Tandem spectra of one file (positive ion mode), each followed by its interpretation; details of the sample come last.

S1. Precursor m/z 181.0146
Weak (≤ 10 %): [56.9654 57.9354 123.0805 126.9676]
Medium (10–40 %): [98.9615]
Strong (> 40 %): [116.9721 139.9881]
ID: Likely inorganic or metal-containing ion. Retention time: 648 s.

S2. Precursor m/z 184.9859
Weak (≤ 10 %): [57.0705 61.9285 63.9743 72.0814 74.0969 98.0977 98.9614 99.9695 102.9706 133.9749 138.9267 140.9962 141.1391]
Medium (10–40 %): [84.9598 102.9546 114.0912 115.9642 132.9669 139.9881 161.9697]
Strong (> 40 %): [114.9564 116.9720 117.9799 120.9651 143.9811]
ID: Likely inorganic or metal-containing ion. Retention time: 653 s.

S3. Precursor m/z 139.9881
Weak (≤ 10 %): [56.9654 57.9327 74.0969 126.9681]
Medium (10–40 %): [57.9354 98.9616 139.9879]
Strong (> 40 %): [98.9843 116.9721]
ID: Likely inorganic or metal-containing ion. Retention time: 655 s.

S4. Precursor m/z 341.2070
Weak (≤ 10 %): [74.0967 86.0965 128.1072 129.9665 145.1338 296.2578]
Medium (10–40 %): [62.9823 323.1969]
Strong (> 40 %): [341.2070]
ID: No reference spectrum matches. No confident formula. Losses from the precursor: H2O to 323.1969. Small ions: 145.1338 C7H17N2O+, 128.1072 C7H14NO+, 86.0965 C5H12N+, 74.0967 C4H12N+. Commonly read as 86.0965 (leucine or isoleucine immonium), though other structures fit. Retention time: 662 s.

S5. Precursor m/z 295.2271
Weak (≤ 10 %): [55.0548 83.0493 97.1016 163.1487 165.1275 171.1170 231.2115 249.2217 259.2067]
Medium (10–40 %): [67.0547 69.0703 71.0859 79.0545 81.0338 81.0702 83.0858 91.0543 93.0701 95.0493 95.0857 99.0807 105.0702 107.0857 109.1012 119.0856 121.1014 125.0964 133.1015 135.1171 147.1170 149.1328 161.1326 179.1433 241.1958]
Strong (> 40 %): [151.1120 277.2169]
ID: Ion C18H31O3+, likely [M+H]+ of C18H30O3; structure open. Retention time: 664 s.
Peak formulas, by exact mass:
277.2169: C18H29O2+
259.2067: C18H27O+
249.2217: C17H29O+
241.1958: C18H25+
231.2115: C17H27+
179.1433: C12H19O+
165.1275: C11H17O+
163.1487: C12H19+
161.1326: C12H17+
151.1120: C10H15O+
149.1328: C11H17+
147.1170: C11H15+
135.1171: C10H15+
133.1015: C10H13+
125.0964: C8H13O+
121.1014: C9H13+
119.0856: C9H11+
109.1012: C8H13+
107.0857: C8H11+
105.0702: C8H9+
99.0807: C6H11O+
97.1016: C7H13+
95.0857: C7H11+
95.0493: C6H7O+
93.0701: C7H9+
91.0543: C7H7+
83.0858: C6H11+
83.0493: C5H7O+
81.0702: C6H9+
81.0338: C5H5O+
79.0545: C6H7+
71.0859: C5H11+
69.0703: C5H9+
67.0547: C5H7+
55.0548: C4H7+

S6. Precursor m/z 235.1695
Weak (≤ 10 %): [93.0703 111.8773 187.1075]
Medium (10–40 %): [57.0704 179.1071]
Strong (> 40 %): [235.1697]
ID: [M+H]+ of C15H22O2; best candidate, uncertain: 3,5-Ditert-butyl-4-hydroxybenzaldehyde, CC(C)(C)c1cc(C=O)cc(C(C)(C)C)c1O. Retention time: 664 s.
Peak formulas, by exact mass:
235.1697: C15H23O2+ precursor
179.1071: C11H15O2+
93.0703: C7H9+
57.0704: C4H9+
Structure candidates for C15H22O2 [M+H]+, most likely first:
3,5-Ditert-butyl-4-hydroxybenzaldehyde, CC(C)(C)c1cc(C=O)cc(C(C)(C)C)c1O 65%
3,5-Di-tert-butylsalicylaldehyde, CC(C)(C)c1cc(C=O)c(O)c(C(C)(C)C)c1 12%
something else 23%

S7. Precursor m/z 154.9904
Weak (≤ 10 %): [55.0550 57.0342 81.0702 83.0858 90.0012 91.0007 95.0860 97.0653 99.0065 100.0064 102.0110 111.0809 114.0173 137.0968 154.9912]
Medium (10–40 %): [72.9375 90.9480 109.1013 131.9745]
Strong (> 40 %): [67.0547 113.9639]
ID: Reads as iron adduct ion (FeC4H7N2O+). Retention time: 668 s.

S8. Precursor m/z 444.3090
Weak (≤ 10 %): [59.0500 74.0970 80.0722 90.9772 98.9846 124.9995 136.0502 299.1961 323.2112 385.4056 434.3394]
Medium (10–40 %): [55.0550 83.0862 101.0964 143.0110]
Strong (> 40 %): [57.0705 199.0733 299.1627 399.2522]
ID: Ion C20H47NO7P+, likely [M+NH4]+ of C20H43O7P; structure open. Class: Organic phosphoric acids and derivatives. Retention time: 670 s.
Peak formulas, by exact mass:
399.2522: C18H40O7P+
299.1627: C12H28O6P+
199.0733: C6H16O5P+
143.0110: C2H8O5P+
124.9995: C2H6O4P+
101.0964: C6H13O+
98.9846: H4O4P+
83.0862: C6H11+
59.0500: C3H7O+
57.0705: C4H9+
55.0550: C4H7+

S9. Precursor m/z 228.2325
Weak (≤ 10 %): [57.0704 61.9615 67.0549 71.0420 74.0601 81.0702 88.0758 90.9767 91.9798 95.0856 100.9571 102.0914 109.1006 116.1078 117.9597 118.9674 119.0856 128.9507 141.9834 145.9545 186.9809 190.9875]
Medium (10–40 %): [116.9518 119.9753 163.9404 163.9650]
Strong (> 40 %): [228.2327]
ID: Ion C14H30NO+, likely [M+H]+ of C14H29NO; structure open. Retention time: 683 s.

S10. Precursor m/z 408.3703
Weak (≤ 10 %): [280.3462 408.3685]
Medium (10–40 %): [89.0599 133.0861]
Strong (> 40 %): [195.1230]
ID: Ion C22H50NO5+, likely [M+NH4]+ of C22H46O5; structure open. Retention time: 687 s.
Peak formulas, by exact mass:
408.3685: C22H50NO5+ precursor
195.1230: C8H19O5+
Structure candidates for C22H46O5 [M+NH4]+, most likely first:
2-[2-[2-(2-tetradecoxyethoxy)ethoxy]ethoxy]ethanol, CCCCCCCCCCCCCCOCCOCCOCCOCCO 30%
CCCCCCCCCCCCC(C)OCCOCCOCCOCCO (in silico) 3%
something else 67%

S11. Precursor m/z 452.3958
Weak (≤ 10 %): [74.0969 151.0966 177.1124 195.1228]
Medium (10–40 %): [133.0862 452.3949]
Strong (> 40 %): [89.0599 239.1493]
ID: Likely CCCCCCCCCCCCCCOCCOCCOCCOCCOCCO or a close isomer (C24H50O6, [M+NH4]+). Class: Organooxygen compounds. Retention time: 687 s.
Peak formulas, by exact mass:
452.3949: C24H54NO6+ precursor
239.1493: C10H23O6+
Structure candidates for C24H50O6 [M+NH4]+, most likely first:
CCCCCCCCCCCCCCOCCOCCOCCOCCOCCO 74%
something else 26%

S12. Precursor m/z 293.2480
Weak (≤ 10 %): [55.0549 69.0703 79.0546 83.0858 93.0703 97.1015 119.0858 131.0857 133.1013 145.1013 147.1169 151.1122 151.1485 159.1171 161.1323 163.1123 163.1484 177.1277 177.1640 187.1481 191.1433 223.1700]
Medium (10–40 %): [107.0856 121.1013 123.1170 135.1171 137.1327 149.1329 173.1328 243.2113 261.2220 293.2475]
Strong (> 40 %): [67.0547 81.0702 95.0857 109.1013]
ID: Tentatively the lipid FA 18:3 methyl ester (C19H32O2, [M+H]+). Retention time: 694 s.
Peak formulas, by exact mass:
293.2475: C19H33O2+ precursor
261.2220: C18H29O+
243.2113: C18H27+
223.1700: C14H23O2+
191.1433: C13H19O+
177.1640: C13H21+
177.1277: C12H17O+
163.1484: C12H19+
163.1123: C11H15O+
161.1323: C12H17+
159.1171: C12H15+
151.1485: C11H19+
149.1329: C11H17+
147.1169: C11H15+
145.1013: C11H13+
137.1327: C10H17+
135.1171: C10H15+
133.1013: C10H13+
131.0857: C10H11+
123.1170: C9H15+
121.1013: C9H13+
119.0858: C9H11+
109.1013: C8H13+
107.0856: C8H11+
97.1015: C7H13+
95.0857: C7H11+
93.0703: C7H9+
83.0858: C6H11+
81.0702: C6H9+
79.0546: C6H7+
69.0703: C5H9+
67.0547: C5H7+

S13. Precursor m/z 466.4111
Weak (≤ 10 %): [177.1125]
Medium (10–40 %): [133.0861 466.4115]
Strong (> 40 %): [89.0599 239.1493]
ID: Ion C25H56NO6+, likely [M+NH4]+ of C25H52O6; structure open. Retention time: 700 s.
Peak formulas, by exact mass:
466.4115: C25H56NO6+ precursor
239.1493: C10H23O6+
Structure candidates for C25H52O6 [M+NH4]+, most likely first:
CCCCCCCCCCCCCCCOCCOCCOCCOCCOCCO 29%
CCCCCCCCCCCCCC(C)OCCOCCOCCOCCOCCO (in silico) 6%
something else 65%

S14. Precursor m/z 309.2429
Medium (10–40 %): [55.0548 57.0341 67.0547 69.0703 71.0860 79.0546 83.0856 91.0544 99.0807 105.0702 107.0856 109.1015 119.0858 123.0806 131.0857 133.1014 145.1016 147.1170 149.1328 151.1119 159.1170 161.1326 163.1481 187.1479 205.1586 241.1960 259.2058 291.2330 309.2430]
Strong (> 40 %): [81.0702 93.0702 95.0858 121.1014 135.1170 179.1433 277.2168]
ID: Likely the lipid FA 18:3;O methyl ester (C19H32O3, [M+H]+). Retention time: 701 s.
Peak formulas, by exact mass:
309.2430: C19H33O3+ precursor
291.2330: C19H31O2+
277.2168: C18H29O2+
259.2058: C18H27O+
241.1960: C18H25+
205.1586: C14H21O+
179.1433: C12H19O+
163.1481: C12H19+
161.1326: C12H17+
159.1170: C12H15+
151.1119: C10H15O+
149.1328: C11H17+
147.1170: C11H15+
145.1016: C11H13+
135.1170: C10H15+
133.1014: C10H13+
131.0857: C10H11+
123.0806: C8H11O+
121.1014: C9H13+
119.0858: C9H11+
109.1015: C8H13+
107.0856: C8H11+
105.0702: C8H9+
99.0807: C6H11O+
95.0858: C7H11+
93.0702: C7H9+
91.0544: C7H7+
83.0856: C6H11+
81.0702: C6H9+
79.0546: C6H7+
71.0860: C5H11+
69.0703: C5H9+
67.0547: C5H7+
57.0341: C3H5O+
55.0548: C4H7+

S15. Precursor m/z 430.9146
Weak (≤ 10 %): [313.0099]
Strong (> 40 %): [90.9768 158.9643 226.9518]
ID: Reads as salt cluster ion (C6H6O12Na7+). Retention time: 707 s.

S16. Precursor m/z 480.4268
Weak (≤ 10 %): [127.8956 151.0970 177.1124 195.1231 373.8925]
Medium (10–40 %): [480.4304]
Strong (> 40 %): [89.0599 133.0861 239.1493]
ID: Tentatively 2-[2-[2-[2-(2-hexadecoxyethoxy)ethoxy]ethoxy]ethoxy]ethanol, CCCCCCCCCCCCCCCCOCCOCCOCCOCCOCCO or a related isomer (C26H54O6, [M+NH4]+). Class: Organooxygen compounds. Retention time: 713 s.
Peak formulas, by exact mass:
480.4304: C26H58NO6+ precursor
239.1493: C10H23O6+
151.0970: C6H15O4+
Structure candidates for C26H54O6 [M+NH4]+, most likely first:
2-[2-[2-[2-(2-hexadecoxyethoxy)ethoxy]ethoxy]ethoxy]ethanol, CCCCCCCCCCCCCCCCOCCOCCOCCOCCOCCO 55%
CCCCCCCCCCCCCCC(C)OCCOCCOCCOCCOCCO (in silico) 4%
something else 41%

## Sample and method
MS platform: Q Exactive
Method: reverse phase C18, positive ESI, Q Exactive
Material: Tomato
Extract: methanol-water 1:1
Dataset: Burger ingredients common human diet
